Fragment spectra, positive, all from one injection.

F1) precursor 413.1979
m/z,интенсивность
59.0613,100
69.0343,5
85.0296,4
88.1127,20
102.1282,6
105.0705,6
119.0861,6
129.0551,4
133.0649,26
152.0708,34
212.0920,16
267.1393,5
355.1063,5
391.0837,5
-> Ranked ion formulas (unconfirmed): C25H25N4O2+ 0.10. Low-mass fragments fit 119.0861 C9H11+, 105.0705 C8H9+, 102.1282 C6H16N+, 88.1127 C5H14N+, 59.0613 C2H7N2+. Eluted at 113 s.

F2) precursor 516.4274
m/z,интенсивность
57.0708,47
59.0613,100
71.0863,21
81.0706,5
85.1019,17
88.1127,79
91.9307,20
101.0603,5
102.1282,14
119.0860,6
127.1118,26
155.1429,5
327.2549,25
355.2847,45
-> Composition C29H58NO6+; not identified further. Likely class: Glycerolipids. (p = 0.99). Eluted at 115 s.
Annotated peaks: 57.0708 C4H9+; 71.0863 C5H11+; 81.0706 C6H9+; 85.1019 C6H13+; 101.0603 C5H9O2+; 119.0860 C9H11+; 127.1118 C8H15O+; 155.1429 C10H19O+; 327.2549 C19H35O4+ (loss of C10H23NO2); 355.2847 C21H39O4+ (loss of C8H19NO2)

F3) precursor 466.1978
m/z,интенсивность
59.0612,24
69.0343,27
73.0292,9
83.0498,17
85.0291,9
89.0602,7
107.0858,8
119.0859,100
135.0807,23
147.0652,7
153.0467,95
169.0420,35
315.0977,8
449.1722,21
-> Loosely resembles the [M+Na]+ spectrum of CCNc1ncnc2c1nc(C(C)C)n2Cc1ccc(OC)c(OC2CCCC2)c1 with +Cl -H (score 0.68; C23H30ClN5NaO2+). Precursor loses NH3 to 449.1722. Low-mass fragments fit 119.0859 C9H11+, 107.0858 C8H11+, 89.0602 C4H9O2+, 85.0291 C4H5O2+, 73.0292 C3H5O2+, 59.0612 C2H7N2+. Eluted at 145 s.

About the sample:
Species: Homo sapiens
Mass spectrometer: Q-Exactive
Preparation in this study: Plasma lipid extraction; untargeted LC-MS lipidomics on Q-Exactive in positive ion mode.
Clinical group: early-stage lung cancer
Material: plasma
Method: positive mode LC-MS, Q-Exactive
Study: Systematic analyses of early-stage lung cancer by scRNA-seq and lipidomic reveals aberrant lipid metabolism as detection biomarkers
